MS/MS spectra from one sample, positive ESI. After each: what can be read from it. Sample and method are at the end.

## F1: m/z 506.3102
84.0445	576	C4H6NO+
95.0856	369	C7H11+
97.0648	587	C6H9O+
102.0552	614	C4H8NO2+
107.0855	402	C8H11+
120.0656	311	C4H10NO3+
133.1013	999	C10H13+
159.1169	490	C12H15+
185.1330	357	C14H17+
187.1480	259	C14H19+
213.1643	509	C16H21+
227.1796	404	C17H23+
255.1740	251	C18H23O+
273.1857	262	C18H25O2+
Call: Likely formula C28H43NO7 ([M+H]+, ion C28H44NO7+). Confidence 0.82. It comes off at 1379 s.

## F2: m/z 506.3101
84.0443	456	C4H6NO+
95.0858	379	C7H11+
97.0650	604	C6H9O+
102.0551	573	C4H8NO2+
107.0857	309	C8H11+
120.0658	368	C4H10NO3+
133.1012	999	C10H13+
159.1172	491	C12H15+
173.1328	241	C13H17+
185.1326	287	C14H17+
213.1642	538	C16H21+
227.1796	371	C17H23+
255.1746	284	C18H23O+
273.1853	322	C18H25O2+
Call: Likely formula C28H43NO7 ([M+H]+, ion C28H44NO7+). Confidence 0.82. It comes off at 1381 s.

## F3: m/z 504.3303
84.0444	455	C4H6NO+
95.0855	356	C7H11+
97.0649	999	C6H9O+
102.0550	602	C4H8NO2+
107.0857	297	C8H11+
121.0650	434	C8H9O+
133.1013	837	C10H13+
159.1171	519	C12H15+
171.1172	269	C13H15+
173.1324	314	C13H17+
213.1641	454	C16H21+
227.1796	263	C17H23+
255.1749	335	C18H23O+
273.1850	501	C18H25O2+
Call: Likely formula C29H45NO6 ([M+H]+, ion C29H46NO6+). Likely class: Steroids and steroid derivatives. Confidence 0.75. It comes off at 1359 s.
Ranked candidates for C29H45NO6 [M+H]+: CC(O)C(NC(=O)CC(C)C1CCC2C3C(C=O)CC4CC(C=O)CCC4(C)C3CCC12C)C(=O)O (in silico): 13% | other: 87%

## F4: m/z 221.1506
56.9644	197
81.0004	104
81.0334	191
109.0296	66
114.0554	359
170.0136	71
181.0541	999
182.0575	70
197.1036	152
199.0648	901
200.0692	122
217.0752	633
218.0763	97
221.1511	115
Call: Formula: undetermined. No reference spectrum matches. It comes off at 1350 s.

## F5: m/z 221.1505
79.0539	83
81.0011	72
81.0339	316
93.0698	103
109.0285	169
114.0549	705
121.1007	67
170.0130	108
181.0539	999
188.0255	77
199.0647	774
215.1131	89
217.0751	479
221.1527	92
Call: The ion is C12H22NaO2+. Another ion of the same compound would help confirm this. Much of the strong signal is not assigned to this ion. It comes off at 1344 s.

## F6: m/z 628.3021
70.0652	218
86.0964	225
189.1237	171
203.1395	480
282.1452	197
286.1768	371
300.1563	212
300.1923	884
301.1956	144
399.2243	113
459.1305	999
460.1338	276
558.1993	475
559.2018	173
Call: By mass alone: 86.0964 C5H12N+, 70.0652 C4H8N+. Formula: undetermined. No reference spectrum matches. It comes off at 1322 s.

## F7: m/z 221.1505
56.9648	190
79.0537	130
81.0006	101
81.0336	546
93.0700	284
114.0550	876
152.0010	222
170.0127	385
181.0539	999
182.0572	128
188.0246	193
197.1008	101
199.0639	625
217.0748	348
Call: The ion is C12H22NaO2+. Another ion of the same compound would help confirm this. Much of the strong signal is not assigned to this ion. It comes off at 1343 s.

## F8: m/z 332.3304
58.0648	49	C3H8N+
91.0543	601	C7H7+
92.0575	50
107.0856	17
114.0550	43
120.0444	39
221.1393	18
239.1494	31
240.2692	826	C16H34N+
241.2729	147
242.2760	19
257.1612	22
332.3318	999	C23H42N+ (precursor)
Call: [M]+ of C23H42N; probably Benzyl-dimethyl-tetradecylammonium, CCCCCCCCCCCCCC[N+](C)(C)Cc1ccccc1 or a near isomer. Likely class: Benzene and substituted derivatives. This scan alone may not settle the call. Confidence 0.85. It comes off at 1353 s.
Ranked candidates for C23H42N [M]+: Benzyl-dimethyl-tetradecylammonium, CCCCCCCCCCCCCC[N+](C)(C)Cc1ccccc1: 85% | other: 15%

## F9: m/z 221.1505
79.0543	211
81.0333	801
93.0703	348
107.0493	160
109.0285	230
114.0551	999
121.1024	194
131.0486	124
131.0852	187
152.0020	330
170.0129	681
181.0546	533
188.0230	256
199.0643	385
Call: The ion is C12H22NaO2+. Another ion of the same compound would help confirm this. Much of the strong signal is not assigned to this ion. It comes off at 1341 s.

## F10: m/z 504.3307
84.0445	421	C4H6NO+
95.0858	487	C7H11+
97.0649	687	C6H9O+
102.0552	641	C4H8NO2+
107.0856	357	C8H11+
120.0658	434	C4H10NO3+
121.0654	468	C8H9O+
133.1013	999	C10H13+
159.1171	457	C12H15+
173.1327	330	C13H17+
213.1643	619	C16H21+
227.1798	318	C17H23+
255.1752	430	C18H23O+
273.1854	523	C18H25O2+
Call: Likely formula C29H45NO6 ([M+H]+, ion C29H46NO6+). Likely class: Steroids and steroid derivatives. Confidence 0.75. It comes off at 1384 s.
Ranked candidates for C29H45NO6 [M+H]+: CC(O)C(NC(=O)CC(C)C1CCC2C3C(C=O)CC4CC(C=O)CCC4(C)C3CCC12C)C(=O)O (in silico): 13% | other: 87%

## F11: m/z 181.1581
67.0543	203	C5H7+
69.0699	457	C5H9+
79.0543	335	C6H7+
81.0700	524	C6H9+
83.0856	556	C6H11+
92.0494	371
93.0700	330	C7H9+
95.0857	494	C7H11+
97.1010	215	C7H13+
107.0858	401	C8H11+
110.0602	954
121.1012	256	C9H13+
124.0759	720
152.0710	999
Call: The ion is C12H21O+. Confidence 0.98. It comes off at 1342 s.

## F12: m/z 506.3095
84.0446	470	C4H6NO+
89.0598	303
95.0857	344	C7H11+
97.0651	647	C6H9O+
102.0551	613	C4H8NO2+
107.0857	326	C8H11+
120.0658	243	C4H10NO3+
121.1012	252	C9H13+
133.1013	999	C10H13+
159.1170	484	C12H15+
173.1326	250	C13H17+
185.1321	291	C14H17+
213.1643	532	C16H21+
227.1802	411	C17H23+
Call: Likely formula C28H43NO7 ([M+H]+, ion C28H44NO7+). Confidence 0.82. It comes off at 1378 s.

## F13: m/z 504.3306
84.0444	464	C4H6NO+
95.0858	360	C7H11+
97.0649	999	C6H9O+
102.0549	557	C4H8NO2+
107.0855	332	C8H11+
121.0651	450	C8H9O+
133.1013	967	C10H13+
159.1169	496	C12H15+
173.1327	314	C13H17+
213.1642	515	C16H21+
227.1799	302	C17H23+
237.1640	280	C18H21+
255.1748	341	C18H23O+
273.1856	405	C18H25O2+
Call: Likely formula C29H45NO6 ([M+H]+, ion C29H46NO6+). Likely class: Steroids and steroid derivatives. Confidence 0.75. It comes off at 1357 s.
Ranked candidates for C29H45NO6 [M+H]+: CC(O)C(NC(=O)CC(C)C1CCC2C3C(C=O)CC4CC(C=O)CCC4(C)C3CCC12C)C(=O)O (in silico): 13% | other: 87%

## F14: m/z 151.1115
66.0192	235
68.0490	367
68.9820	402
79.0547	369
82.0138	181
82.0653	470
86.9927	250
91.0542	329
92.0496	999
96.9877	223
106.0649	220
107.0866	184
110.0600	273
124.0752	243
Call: The ion is C10H15O+. Much of the strong signal is not assigned to this ion. It comes off at 1318 s.

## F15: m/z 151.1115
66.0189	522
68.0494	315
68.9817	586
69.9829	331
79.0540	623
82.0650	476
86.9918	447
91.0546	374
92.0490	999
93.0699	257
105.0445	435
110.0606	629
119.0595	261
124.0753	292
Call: The ion is C10H15O+. Much of the strong signal is not assigned to this ion. It comes off at 1319 s.

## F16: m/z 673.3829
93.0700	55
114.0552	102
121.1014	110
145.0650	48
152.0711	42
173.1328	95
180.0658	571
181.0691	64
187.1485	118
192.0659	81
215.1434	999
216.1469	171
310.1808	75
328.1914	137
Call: By mass alone: 173.1328 C13H17+, 121.1014 C9H13+, 114.0552 C5H8NO2+, 93.0700 C7H9+. Formula: undetermined. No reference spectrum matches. It comes off at 1340 s.

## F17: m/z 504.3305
84.0445	486	C4H6NO+
95.0858	426	C7H11+
97.0649	924	C6H9O+
102.0550	608	C4H8NO2+
107.0856	342	C8H11+
121.0651	403	C8H9O+
133.1014	999	C10H13+
159.1169	479	C12H15+
171.1170	281	C13H15+
213.1643	546	C16H21+
227.1796	357	C17H23+
237.1638	288	C18H21+
255.1746	407	C18H23O+
273.1854	473	C18H25O2+
Call: Likely formula C29H45NO6 ([M+H]+, ion C29H46NO6+). Likely class: Steroids and steroid derivatives. Confidence 0.75. It comes off at 1356 s.
Ranked candidates for C29H45NO6 [M+H]+: CC(O)C(NC(=O)CC(C)C1CCC2C3C(C=O)CC4CC(C=O)CCC4(C)C3CCC12C)C(=O)O (in silico): 13% | other: 87%

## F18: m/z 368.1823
93.0697	278	C7H9+
152.0710	395	C8H10NO2+
162.0165	999	C6H5NNaO3+
173.1333	296	C13H17+
180.0661	760	C9H10NO3+
187.1492	308	C14H19+
194.0125	316
212.0226	273
215.1441	673	C15H19O+
253.0905	352
271.1018	756
272.1049	278
350.1725	293	C20H25NNaO3+
366.1389	737
Call: Likely formula C20H27NO4 ([M+Na]+, ion C20H27NNaO4+). Confidence 0.85. It comes off at 1334 s.

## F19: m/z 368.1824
93.0702	329	C7H9+
131.0857	170	C10H11+
152.0715	291	C8H10NO2+
162.0160	999	C6H5NNaO3+
180.0658	507	C9H10NO3+
194.0129	189
206.0424	188	C8H9NNaO4+
213.1121	199	C11H17O4+
215.1431	330	C15H19O+
253.0894	196
271.1022	405
349.1312	157
350.1739	196	C20H25NNaO3+
366.1385	630
Call: Likely formula C20H27NO4 ([M+Na]+, ion C20H27NNaO4+). Confidence 0.86. It comes off at 1339 s.

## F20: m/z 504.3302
84.0444	501	C4H6NO+
95.0857	453	C7H11+
97.0649	999	C6H9O+
102.0548	568	C4H8NO2+
107.0855	327	C8H11+
121.0649	466	C8H9O+
133.1013	949	C10H13+
159.1170	615	C12H15+
173.1324	339	C13H17+
209.1541	337	C13H21O2+
213.1640	550	C16H21+
227.1795	332	C17H23+
255.1747	276	C18H23O+
273.1857	479	C18H25O2+
Call: Likely formula C29H45NO6 ([M+H]+, ion C29H46NO6+). Likely class: Steroids and steroid derivatives. Confidence 0.75. It comes off at 1360 s.
Ranked candidates for C29H45NO6 [M+H]+: CC(O)C(NC(=O)CC(C)C1CCC2C3C(C=O)CC4CC(C=O)CCC4(C)C3CCC12C)C(=O)O (in silico): 13% | other: 87%

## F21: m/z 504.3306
84.0444	489	C4H6NO+
95.0857	362	C7H11+
97.0649	999	C6H9O+
102.0551	577	C4H8NO2+
107.0859	331	C8H11+
121.0650	388	C8H9O+
133.1015	834	C10H13+
159.1165	492	C12H15+
173.1326	361	C13H17+
185.1328	291	C14H17+
209.1540	298	C13H21O2+
213.1644	486	C16H21+
227.1798	309	C17H23+
273.1851	508	C18H25O2+
Call: Likely formula C29H45NO6 ([M+H]+, ion C29H46NO6+). Likely class: Steroids and steroid derivatives. Confidence 0.75. It comes off at 1363 s.
Ranked candidates for C29H45NO6 [M+H]+: CC(O)C(NC(=O)CC(C)C1CCC2C3C(C=O)CC4CC(C=O)CCC4(C)C3CCC12C)C(=O)O (in silico): 13% | other: 87%

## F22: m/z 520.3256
84.0443	423	C4H6NO+
95.0859	282	C7H11+
97.0649	943	C6H9O+
102.0549	371	C4H8NO2+
107.0856	365	C8H11+
120.0653	239	C4H10NO3+
121.1011	285	C9H13+
133.1014	999	C10H13+
159.1171	306	C12H15+
185.1328	280	C14H17+
211.1488	202	C16H19+
213.1639	306	C16H21+
227.1801	353	C17H23+
484.3058	371	C29H42NO5+
Call: Likely formula C29H45NO7 ([M+H]+, ion C29H46NO7+). Confidence 0.80. It comes off at 1362 s.
Ranked candidates for C29H45NO7 [M+H]+: COC(=O)CCC(C)C1CCC2C3C(=NO)CC4CC(OC(C)=O)CCC4(C)C3CC(OC(C)=O)C12C: 8% | CC(O)C(NC(=O)CCC(C)C1CCC2C3C(C=O)CC4CC(=O)CCC4(C)C3CC(O)C12C)C(=O)O (in silico): 8% | other: 84%

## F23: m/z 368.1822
93.0699	362	C7H9+
152.0707	520	C8H10NO2+
162.0165	999	C6H5NNaO3+
173.1331	241	C13H17+
180.0665	601	C9H10NO3+
212.0239	232
215.1430	460	C15H19O+
253.0908	249
271.1014	516
272.1038	295	C16H16O4+•
348.1278	274
349.1312	245
350.1736	482	C20H25NNaO3+
366.1383	969
Call: Likely formula C20H27NO4 ([M+Na]+, ion C20H27NNaO4+). Confidence 0.86. It comes off at 1337 s.

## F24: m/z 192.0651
79.0542	137	C6H7+
91.0549	111	C7H7+
93.0707	91	C7H9+
96.0445	391	C5H6NO+
128.0200	153
136.0758	84	C8H10NO+
152.0026	117
152.0706	257
164.0708	999	C9H10NO2+
165.0739	177
166.0856	121
170.0123	116
172.0477	81
192.0658	738	C10H10NO3+ (precursor)
Call: Best ion formula, uncertain: C10H10NO3+. Confidence 0.88. It comes off at 1316 s.

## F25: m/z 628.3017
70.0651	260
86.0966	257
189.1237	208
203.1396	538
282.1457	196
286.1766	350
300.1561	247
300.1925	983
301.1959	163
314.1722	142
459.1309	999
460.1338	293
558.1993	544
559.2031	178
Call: By mass alone: 86.0966 C5H12N+, 70.0651 C4H8N+. Formula: undetermined. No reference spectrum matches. It comes off at 1323 s.

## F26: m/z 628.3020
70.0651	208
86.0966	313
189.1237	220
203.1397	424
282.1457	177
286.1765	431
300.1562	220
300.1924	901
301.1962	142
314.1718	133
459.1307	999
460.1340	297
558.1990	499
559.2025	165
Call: By mass alone: 86.0966 C5H12N+, 70.0651 C4H8N+. Formula: undetermined. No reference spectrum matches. It comes off at 1321 s.

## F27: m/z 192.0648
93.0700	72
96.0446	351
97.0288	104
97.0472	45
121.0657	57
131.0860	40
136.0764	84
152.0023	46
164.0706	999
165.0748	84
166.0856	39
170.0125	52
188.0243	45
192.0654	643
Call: Losses from the precursor: CO to 164.0706. Candidate ion formulas, none certain: C10H10NO3+ (51% of fragment height). If C10H10NO3+: main product ions: 164.0706 C9H10NO2+, 136.0764 C8H10NO+, 121.0657 C8H9O+, 97.0288 C5H5O2+, 96.0446 C5H6NO+, 93.0700 C7H9+. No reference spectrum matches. It comes off at 1335 s.

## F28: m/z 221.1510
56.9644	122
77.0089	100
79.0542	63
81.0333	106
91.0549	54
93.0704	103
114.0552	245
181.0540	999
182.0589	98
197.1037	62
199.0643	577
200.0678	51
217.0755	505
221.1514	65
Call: Formula: undetermined. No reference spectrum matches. It comes off at 1351 s.

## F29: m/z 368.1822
93.0695	246	C7H9+
114.0550	198	C5H8NO2+
131.0858	202	C10H11+
152.0700	333	C8H10NO2+
162.0166	999	C6H5NNaO3+
180.0663	371	C9H10NO3+
195.1013	252	C11H15O3+
206.0416	203
212.0234	271
215.1445	316
255.1289	250
271.1023	389
350.1719	345	C20H25NNaO3+
366.1379	518
Call: Likely formula C20H27NO4 ([M+Na]+, ion C20H27NNaO4+). Confidence 0.85. It comes off at 1341 s.

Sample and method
Organism: Streptomyces
Mass spectrometer: maXis
Study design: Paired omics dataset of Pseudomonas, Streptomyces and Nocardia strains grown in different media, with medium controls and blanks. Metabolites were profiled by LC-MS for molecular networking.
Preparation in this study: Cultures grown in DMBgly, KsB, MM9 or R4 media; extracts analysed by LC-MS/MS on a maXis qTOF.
Medium: R4
Strain: DH12
Data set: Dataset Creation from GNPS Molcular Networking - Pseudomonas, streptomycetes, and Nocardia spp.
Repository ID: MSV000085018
